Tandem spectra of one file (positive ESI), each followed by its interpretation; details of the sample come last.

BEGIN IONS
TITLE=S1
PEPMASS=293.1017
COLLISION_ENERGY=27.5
56.966 16
69.034 89 C4H5O+
103.055 20 C8H7+ (loss of C7H10O6)
105.070 17 C8H9+ (loss of C7H8O6)
115.054 67 C9H7+ (loss of C6H10O6)
119.050 23 C8H7O+ (loss of C7H10O5)
131.049 22 C9H7O+ (loss of C6H10O5)
133.065 36 C9H9O+ (loss of C6H8O5)
143.049 53 C10H7O+ (loss of C5H10O5)
145.065 17 C10H9O+ (loss of C5H8O5)
147.044 57 C9H7O2+ (loss of C6H10O4)
157.065 24 C11H9O+ (loss of C4H8O5)
159.044 21 C10H7O2+ (loss of C5H10O4)
161.060 39 C10H9O2+ (loss of C5H8O4)
171.044 86 C11H7O2+ (loss of C4H10O4)
173.060 31 C11H9O2+ (loss of C4H8O4)
175.039 21 C10H7O3+ (loss of C5H10O3)
177.054 38 C10H9O3+ (loss of C5H8O3)
189.054 100 C11H9O3+ (loss of C4H8O3)
211.076 27 C14H11O2+ (loss of CH6O4)
213.055 25 C13H9O3+ (loss of C2H8O3)
239.071 43 C15H11O3+ (loss of 3 H2O)
END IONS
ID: Likely formula C15H16O6 ([M+H]+, ion C15H17O6+). (p = 0.82).

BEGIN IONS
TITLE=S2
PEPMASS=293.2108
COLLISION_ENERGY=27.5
55.055 16 C4H7+
67.055 47 C5H7+
69.071 24 C5H9+
79.055 23 C6H7+
81.070 42 C6H9+
91.055 26 C7H7+
93.070 25 C7H9+
95.050 12 C6H7O+ (loss of C12H22O2)
95.086 31 C7H11+ (loss of C11H18O3)
105.070 23 C8H9+ (loss of C10H20O3)
107.086 14 C8H11+ (loss of C10H18O3)
109.065 11 C7H9O+ (loss of C11H20O2)
119.086 11 C9H11+ (loss of C9H18O3)
121.065 14 C8H9O+ (loss of C10H20O2)
121.102 12 C9H13+ (loss of C9H16O3)
131.086 19 C10H11+ (loss of C8H18O3)
133.101 19 C10H13+ (loss of C8H16O3)
145.101 11 C11H13+ (loss of C7H16O3)
147.117 9 C11H15+ (loss of C7H14O3)
257.190 16 C18H25O+ (loss of 2 H2O)
275.200 100 C18H27O2+ (loss of H2O)
293.212 30 precursor
END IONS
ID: Likely formula C18H28O3 ([M+H]+, ion C18H29O3+). Likely class: Fatty Acyls. (p = 0.81).

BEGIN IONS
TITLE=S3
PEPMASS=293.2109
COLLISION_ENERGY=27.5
55.055 9 C4H7+
59.050 34 C3H7O+
67.055 6 C5H7+
81.071 11 C6H9+
83.086 14 C6H11+
91.055 8 C7H7+
93.070 9 C7H9+
95.050 8 C6H7O+ (loss of C12H22O2)
95.086 11 C7H11+ (loss of C11H18O3)
105.070 9 C8H9+ (loss of C10H20O3)
107.086 8 C8H11+ (loss of C10H18O3)
109.065 8 C7H9O+ (loss of C11H20O2)
119.086 11 C9H11+ (loss of C9H18O3)
123.081 13 C8H11O+ (loss of C10H18O2)
133.101 5 C10H13+ (loss of C8H16O3)
135.080 5 C9H11O+ (loss of C9H18O2)
145.102 7 C11H13+ (loss of C7H16O3)
161.096 8 C11H13O+ (loss of C7H16O2)
163.112 20 C11H15O+ (loss of C7H14O2)
217.160 11 C15H21O+ (loss of C3H8O2)
235.169 100 C15H23O2+ (loss of C3H6O)
293.210 30 precursor
END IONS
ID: Likely formula C18H28O3 ([M+H]+, ion C18H29O3+). (p = 0.84).
Candidates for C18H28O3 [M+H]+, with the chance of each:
CC1=CC(=O)CC(C)C12CCC(C1(C)COC(C)(C)O1)C2 16%
C=C1CCC2C(C=C(C)CCC1=O)OC(C)(C)OC2(C)C 7%
CC1=CC(=O)C2C(C)(C)CCC3OC(C)(C)OCC1C32C 6%
CC1C2=COC3CCC(C)(C)C(C4OC(C)(C)OC14)C23C 5%
not listed 66%

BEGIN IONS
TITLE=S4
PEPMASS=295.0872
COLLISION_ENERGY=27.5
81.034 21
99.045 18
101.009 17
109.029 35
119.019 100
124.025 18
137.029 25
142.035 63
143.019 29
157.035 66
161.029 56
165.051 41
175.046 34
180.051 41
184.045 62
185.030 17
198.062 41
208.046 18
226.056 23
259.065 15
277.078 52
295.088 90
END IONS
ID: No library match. No formula scored well. Mass differences fit H2O to 277.078.

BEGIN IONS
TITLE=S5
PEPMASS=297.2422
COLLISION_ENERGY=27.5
55.019 9 C3H3O+
55.055 18 C4H7+
67.055 86 C5H7+
69.071 19 C5H9+
79.055 7 C6H7+
81.070 100 C6H9+
83.050 8 C5H7O+
83.086 8 C6H11+
85.102 15 C6H13+
93.071 21 C7H9+
95.086 82 C7H11+
97.102 16 C7H13+
107.086 10 C8H11+ (loss of C10H22O3)
109.101 62 C8H13+ (loss of C10H20O3)
113.097 8 C7H13O+ (loss of C11H20O2)
119.087 9 C9H11+ (loss of C9H22O3)
121.102 10 C9H13+ (loss of C9H20O3)
123.117 20 C9H15+ (loss of C9H18O3)
133.102 7 C10H13+ (loss of C8H20O3)
137.133 10 C10H17+ (loss of C8H16O3)
199.025 7
279.233 33 C18H31O2+ (loss of H2O)
END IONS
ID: A weak lead: FA 18:1;O2, C18H34O4, [M+H-H2O]+. (p = 0.53).

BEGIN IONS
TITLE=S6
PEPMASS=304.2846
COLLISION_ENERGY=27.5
56.050 17 C3H6N+
56.889 2
57.071 13 C4H9+
57.073 3
58.066 9 C3H8N+
60.045 4 C2H6NO+
71.086 7 C5H11+
74.061 13 C3H8NO+
80.030 2
85.101 4 C6H13+
86.060 4 C4H8NO+
88.076 57 C4H10NO+
99.106 2
104.992 8
118.087 6 C5H12NO2+ (loss of C12H26O)
122.081 7 C4H12NO3+ (loss of C13H26)
149.908 3
256.263 38 C16H34NO+ (loss of CH4O2)
304.284 100 precursor
END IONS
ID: [M+H]+ of C17H37NO3; a weak lead is N,N-bis(2-hydroxyethyl)tridecan-1-amine oxide, CCCCCCCCCCCCC[N+]([O-])(CCO)CCO or something close to it. Likely class: Organonitrogen compounds. (p = 0.55).
Candidates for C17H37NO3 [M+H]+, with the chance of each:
N,N-bis(2-hydroxyethyl)tridecan-1-amine oxide, CCCCCCCCCCCCC[N+]([O-])(CCO)CCO 55%
not listed 45%

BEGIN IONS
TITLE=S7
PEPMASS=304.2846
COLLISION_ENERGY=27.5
56.050 17 C3H6N+
56.889 2
57.071 13 C4H9+
57.073 3
58.066 9 C3H8N+
60.045 4 C2H6NO+
71.086 7 C5H11+
74.061 13 C3H8NO+
80.030 2
85.101 4 C6H13+
86.060 4 C4H8NO+
88.076 57 C4H10NO+
99.106 2
104.992 8
118.087 6 C5H12NO2+ (loss of C12H26O)
122.081 7 C4H12NO3+ (loss of C13H26)
149.908 3
256.263 38 C16H34NO+ (loss of CH4O2)
304.284 100 precursor
END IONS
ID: [M+H]+ of C17H37NO3; a weak lead is N,N-bis(2-hydroxyethyl)tridecan-1-amine oxide, CCCCCCCCCCCCC[N+]([O-])(CCO)CCO or something close to it. Likely class: Organonitrogen compounds. (p = 0.55).
Candidates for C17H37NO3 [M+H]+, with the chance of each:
N,N-bis(2-hydroxyethyl)tridecan-1-amine oxide, CCCCCCCCCCCCC[N+]([O-])(CCO)CCO 55%
not listed 45%

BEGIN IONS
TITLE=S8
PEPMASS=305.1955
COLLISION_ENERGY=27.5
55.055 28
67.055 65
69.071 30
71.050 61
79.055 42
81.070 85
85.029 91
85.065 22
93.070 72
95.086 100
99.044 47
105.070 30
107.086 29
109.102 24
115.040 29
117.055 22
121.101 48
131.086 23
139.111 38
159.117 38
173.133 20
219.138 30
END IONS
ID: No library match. No formula scored well. Fragments with one fitting formula: 173.133 C13H17+, 159.117 C12H15+, 121.101 C9H13+, 117.055 C5H9O3+, 115.040 C5H7O3+, 109.102 C8H13+, 107.086 C8H11+, 105.070 C8H9+, 99.044 C5H7O2+, 95.086 C7H11+, 93.070 C7H9+, 85.065 C5H9O+, 85.029 C4H5O2+, 81.070 C6H9+, 79.055 C6H7+, 71.050 C4H7O+.

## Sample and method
Study organism: Ginkgo biloba
MS platform: Q Exactive
Dataset: Reference metabolome of Ginkgo biloba, several tissues, redundant spectra removed
